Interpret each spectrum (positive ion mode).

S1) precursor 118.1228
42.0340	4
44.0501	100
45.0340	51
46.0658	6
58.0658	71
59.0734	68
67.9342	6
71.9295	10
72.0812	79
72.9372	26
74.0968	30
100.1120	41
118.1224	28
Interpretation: [M+H]+ of C6H15NO, probably N,N-Diethylethanolamine, CCN(CC)CCO. Class: Organonitrogen compounds.
Assigned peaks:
  44.0501 C2H6N+ (loss of C4H10O)
  45.0340 C2H5O+ (loss of C4H11N)
  46.0658 C2H8N+ (loss of C4H8O)
  58.0658 C3H8N+ (loss of C3H8O)
  72.0812 C4H10N+ (loss of C2H6O)
  74.0968 C4H12N+ (loss of C2H4O)
  100.1120 C6H14N+ (loss of H2O)
  118.1224 C6H16NO+ (precursor)
Structure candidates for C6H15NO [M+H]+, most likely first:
  N,N-Diethylethanolamine, CCN(CC)CCO 79%
  not listed 21%

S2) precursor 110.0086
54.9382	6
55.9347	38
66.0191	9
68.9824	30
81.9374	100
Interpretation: Reads as inorganic or metal-containing ion.

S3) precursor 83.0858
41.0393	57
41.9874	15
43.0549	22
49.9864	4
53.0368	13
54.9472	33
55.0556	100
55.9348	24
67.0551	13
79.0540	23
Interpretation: Best ion formula, uncertain: C6H11+. This spectrum alone may not be enough to confirm it.

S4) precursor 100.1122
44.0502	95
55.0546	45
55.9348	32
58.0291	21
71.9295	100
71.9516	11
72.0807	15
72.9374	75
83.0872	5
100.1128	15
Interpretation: Ion C6H14N+, likely [M+H]+ of C6H13N; structure open. Some main peaks are unassigned, so the spectrum may be mixed.

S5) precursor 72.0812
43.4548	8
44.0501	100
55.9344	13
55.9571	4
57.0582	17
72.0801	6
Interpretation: Best ion formula, uncertain: C4H10N+.
Assigned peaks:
  44.0501 C2H6N+ (loss of C2H4)
  72.0801 C4H10N+ (precursor)

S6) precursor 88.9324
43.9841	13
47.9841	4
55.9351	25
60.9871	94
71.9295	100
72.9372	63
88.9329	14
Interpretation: Reads as inorganic or metal-containing ion.

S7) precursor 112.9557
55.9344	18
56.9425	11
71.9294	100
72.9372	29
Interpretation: Reads as inorganic or metal-containing ion.

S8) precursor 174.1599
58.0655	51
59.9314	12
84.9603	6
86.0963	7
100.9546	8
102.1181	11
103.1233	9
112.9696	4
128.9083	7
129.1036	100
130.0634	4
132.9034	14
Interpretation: Best ion formula, uncertain: C8H20N3O+. This spectrum alone may not be enough to confirm it.

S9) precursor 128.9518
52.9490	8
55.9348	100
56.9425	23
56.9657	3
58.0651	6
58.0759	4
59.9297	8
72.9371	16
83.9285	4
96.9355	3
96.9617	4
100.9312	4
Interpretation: Reads as inorganic or metal-containing ion.

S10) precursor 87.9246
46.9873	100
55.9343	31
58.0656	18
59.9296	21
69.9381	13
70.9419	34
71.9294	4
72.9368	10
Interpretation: Reads as inorganic or metal-containing ion.

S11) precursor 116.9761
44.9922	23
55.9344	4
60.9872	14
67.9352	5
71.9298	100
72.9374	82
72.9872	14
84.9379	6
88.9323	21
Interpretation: Reads as inorganic or metal-containing ion.

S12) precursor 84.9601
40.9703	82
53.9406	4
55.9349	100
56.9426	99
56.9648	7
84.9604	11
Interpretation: Reads as inorganic or metal-containing ion.

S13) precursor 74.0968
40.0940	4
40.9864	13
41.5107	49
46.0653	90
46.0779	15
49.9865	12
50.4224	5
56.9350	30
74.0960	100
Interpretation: The ion is C4H12N+. May be an in-source fragment.

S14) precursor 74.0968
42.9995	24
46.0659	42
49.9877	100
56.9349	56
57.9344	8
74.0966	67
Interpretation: The ion is C4H12N+. May be an in-source fragment. Some main peaks are unassigned, so the spectrum may be mixed.

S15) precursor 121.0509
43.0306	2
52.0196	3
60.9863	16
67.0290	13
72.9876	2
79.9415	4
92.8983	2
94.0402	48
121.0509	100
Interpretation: Tentatively Purine, c1ncc2nc[nH]c2n1 (C5H4N4, [M+H]+). This spectrum alone may not be enough to confirm it.
Assigned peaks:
  67.0290 C3H3N2+ (loss of C2H2N2)
  94.0402 C4H4N3+ (loss of HCN)
  121.0509 C5H5N4+ (precursor)
Structure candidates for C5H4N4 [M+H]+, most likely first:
  Purine, c1ncc2nc[nH]c2n1 55%
  4-aminopyrimidine-5-carbonitrile, N#Cc1cncnc1N 3%
  not listed 42%

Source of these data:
Sample origin: Homo sapiens
Mass spectrometer: 6545 Q-TOF LC/MS
Sample: dose: 05 uL injection
Study: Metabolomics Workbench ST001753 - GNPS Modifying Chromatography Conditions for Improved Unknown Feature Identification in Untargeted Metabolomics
